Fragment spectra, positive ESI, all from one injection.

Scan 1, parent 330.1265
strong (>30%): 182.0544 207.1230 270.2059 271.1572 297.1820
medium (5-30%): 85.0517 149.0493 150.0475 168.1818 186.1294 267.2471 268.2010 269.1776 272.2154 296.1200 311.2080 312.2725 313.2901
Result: Ion formula C17H20N3O2S+; adduct and structure open. This scan alone may not settle the call. Some main peaks are unassigned, so the spectrum may be mixed. RT 3.3 min.

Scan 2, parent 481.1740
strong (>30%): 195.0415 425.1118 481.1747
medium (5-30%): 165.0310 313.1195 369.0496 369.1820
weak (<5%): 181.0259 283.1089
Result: Mass differences fit C4H8 to 425.1118. Tentative formulas, best first: C20H35O9P2+, score 0.42; C25H31NaO6P+, score 0.15. RT 5.2 min.

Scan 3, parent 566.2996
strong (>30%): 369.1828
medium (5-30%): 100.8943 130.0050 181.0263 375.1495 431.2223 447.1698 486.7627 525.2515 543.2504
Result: Tentative formulas, best first: C35H40N3O4+, score 0.14. RT 5.4 min.

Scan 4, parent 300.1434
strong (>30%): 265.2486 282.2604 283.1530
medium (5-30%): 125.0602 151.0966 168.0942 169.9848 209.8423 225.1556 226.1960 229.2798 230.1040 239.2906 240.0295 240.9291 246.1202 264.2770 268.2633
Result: Fragments with one fitting formula: 151.0966 C6H15O4+, 125.0602 C7H9O2+. RT 7.1 min.

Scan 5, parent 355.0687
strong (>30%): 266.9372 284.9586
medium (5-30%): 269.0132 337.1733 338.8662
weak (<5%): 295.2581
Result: Likely siloxane background ion. This scan alone may not settle the call. RT 7.4 min.

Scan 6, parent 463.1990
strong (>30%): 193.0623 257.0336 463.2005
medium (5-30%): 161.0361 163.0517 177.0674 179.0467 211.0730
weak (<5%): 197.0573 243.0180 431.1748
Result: Tentative formulas, best first: C21H37O7P2+, score 0.28. RT 7.9 min.

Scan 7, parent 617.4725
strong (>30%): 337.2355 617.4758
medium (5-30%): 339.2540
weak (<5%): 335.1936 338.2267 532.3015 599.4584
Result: Best ion formula, uncertain: C36H66NaO6+. RT 8.2 min.
Annotated peaks: 617.4758 C36H66NaO6+ precursor; 337.2355 C18H34NaO4+

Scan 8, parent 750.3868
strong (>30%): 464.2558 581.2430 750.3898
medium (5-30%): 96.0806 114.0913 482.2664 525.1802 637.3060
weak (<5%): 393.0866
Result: Fragments with one fitting formula: 114.0913 C6H12NO+, 96.0806 C6H10N+. RT 9.0 min.

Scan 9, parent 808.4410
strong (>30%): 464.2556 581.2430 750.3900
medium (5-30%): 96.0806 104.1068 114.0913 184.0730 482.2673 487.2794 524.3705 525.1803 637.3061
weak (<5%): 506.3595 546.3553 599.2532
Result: Fragments with one fitting formula: 114.0913 C6H12NO+, 104.1068 C5H14NO+, 96.0806 C6H10N+. RT 9.0 min.

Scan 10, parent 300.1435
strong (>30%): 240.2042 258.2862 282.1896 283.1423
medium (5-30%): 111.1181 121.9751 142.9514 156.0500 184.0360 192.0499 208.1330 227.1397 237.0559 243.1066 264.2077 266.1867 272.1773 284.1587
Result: Best ion formula, uncertain: C14H22NO6+. RT 9.6 min.

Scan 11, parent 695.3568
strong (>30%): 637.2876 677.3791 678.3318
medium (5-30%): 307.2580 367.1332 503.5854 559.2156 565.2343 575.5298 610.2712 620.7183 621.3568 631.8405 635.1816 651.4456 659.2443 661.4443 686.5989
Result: Mass differences fit NH3 to 678.3318, C2H2O3 to 621.3568. RT 9.6 min.

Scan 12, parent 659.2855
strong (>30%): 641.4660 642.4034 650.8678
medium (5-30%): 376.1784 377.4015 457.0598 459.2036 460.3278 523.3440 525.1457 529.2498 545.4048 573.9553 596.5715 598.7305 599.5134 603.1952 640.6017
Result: Best ion formula, uncertain: C33H50NaO8P2+. This ion alone may not settle the call. RT 9.7 min.

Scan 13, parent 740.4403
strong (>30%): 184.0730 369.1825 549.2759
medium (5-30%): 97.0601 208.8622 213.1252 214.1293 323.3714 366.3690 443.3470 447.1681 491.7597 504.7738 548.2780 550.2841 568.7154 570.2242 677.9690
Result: Tentative formulas, best first: C48H58N3O4+, score 0.08. RT 9.9 min.

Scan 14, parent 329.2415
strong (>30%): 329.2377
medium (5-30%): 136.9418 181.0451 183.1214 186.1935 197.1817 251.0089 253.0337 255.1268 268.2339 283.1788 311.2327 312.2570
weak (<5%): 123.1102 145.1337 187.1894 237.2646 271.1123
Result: Mass differences fit H2O to 311.2327. Fragments with one fitting formula: 145.1337 C7H17N2O+. RT 10.9 min.

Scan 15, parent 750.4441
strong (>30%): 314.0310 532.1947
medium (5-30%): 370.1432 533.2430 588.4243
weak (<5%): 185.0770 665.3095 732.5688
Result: Best ion formula, uncertain: C44H61N3NaO6+. This scan alone may not settle the call. RT 11.0 min.

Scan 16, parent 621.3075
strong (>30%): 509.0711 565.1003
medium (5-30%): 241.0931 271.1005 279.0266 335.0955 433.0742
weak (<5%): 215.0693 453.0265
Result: Ion formula C33H51O7P2+; adduct and structure open. This scan alone may not settle the call. Some main peaks are unassigned, so the spectrum may be mixed. RT 12.1 min.

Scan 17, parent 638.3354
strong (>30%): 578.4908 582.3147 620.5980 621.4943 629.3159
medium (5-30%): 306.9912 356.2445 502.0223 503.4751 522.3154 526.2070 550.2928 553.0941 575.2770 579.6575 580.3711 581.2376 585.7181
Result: Best ion formula, uncertain: C33H54NO7P2+. This ion alone may not settle the call. Some main peaks are unassigned, so the spectrum may be mixed. RT 13.0 min.

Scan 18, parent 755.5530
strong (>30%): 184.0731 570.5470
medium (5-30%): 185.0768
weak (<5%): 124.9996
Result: Tentative formulas, best first: C38H80N2O10P+, score 0.08. RT 15.7 min.

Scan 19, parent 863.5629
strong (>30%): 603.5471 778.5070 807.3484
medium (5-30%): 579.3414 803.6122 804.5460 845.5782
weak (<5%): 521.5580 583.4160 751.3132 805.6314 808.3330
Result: Best ion formula, uncertain: C45H84O13P+. This scan alone may not settle the call. RT 17.2 min.

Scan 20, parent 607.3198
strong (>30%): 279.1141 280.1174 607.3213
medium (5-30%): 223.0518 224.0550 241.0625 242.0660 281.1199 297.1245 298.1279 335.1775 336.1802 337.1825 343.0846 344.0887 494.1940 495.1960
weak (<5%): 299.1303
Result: Best ion formula, uncertain: C33H51O6P2+. The selected precursor is its M+2 isotope peak. RT 20.0 min.

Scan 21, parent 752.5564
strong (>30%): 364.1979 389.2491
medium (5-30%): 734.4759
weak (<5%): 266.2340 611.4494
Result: Best ion formula, uncertain: C43H79NO7P+. This scan alone may not settle the call. RT 21.4 min.

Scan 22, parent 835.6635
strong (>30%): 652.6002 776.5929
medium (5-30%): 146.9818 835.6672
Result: Likely the lipid SM 42:2;O2 (C47H93N2O6P, [M+Na]+). RT 23.4 min.
Annotated peaks: 835.6672 C47H93N2NaO6P+ precursor; 776.5929 C44H84NNaO6P+ (C3H9N lost); 146.9818 C2H5NaO4P+

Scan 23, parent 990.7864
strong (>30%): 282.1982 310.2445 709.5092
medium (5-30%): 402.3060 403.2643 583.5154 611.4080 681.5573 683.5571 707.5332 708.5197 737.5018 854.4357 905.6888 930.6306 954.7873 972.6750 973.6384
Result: Best ion formula, uncertain: C59H109NO8P+. RT 23.9 min.

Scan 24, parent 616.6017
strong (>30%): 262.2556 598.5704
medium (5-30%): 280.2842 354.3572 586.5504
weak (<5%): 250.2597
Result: Best ion formula, uncertain: C41H78NO2+. RT 24.2 min.

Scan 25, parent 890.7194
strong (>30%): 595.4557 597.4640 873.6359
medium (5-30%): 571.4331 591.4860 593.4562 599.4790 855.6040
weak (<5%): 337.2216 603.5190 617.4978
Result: Best ion formula, uncertain: C57H96NO6+. Some main peaks are unassigned, so the spectrum may be mixed. RT 25.6 min.

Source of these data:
Organism: Homo sapiens
MS platform: LTQ Velos ETD
Study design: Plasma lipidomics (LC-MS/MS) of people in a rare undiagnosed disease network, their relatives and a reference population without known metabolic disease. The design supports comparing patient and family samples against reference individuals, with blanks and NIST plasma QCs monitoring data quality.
Sample metadata: method: LC-MS/MS lipidomics positive mode; material: blood plasma; clinical group: undiagnosed disease network participant (proband or relative)
Title: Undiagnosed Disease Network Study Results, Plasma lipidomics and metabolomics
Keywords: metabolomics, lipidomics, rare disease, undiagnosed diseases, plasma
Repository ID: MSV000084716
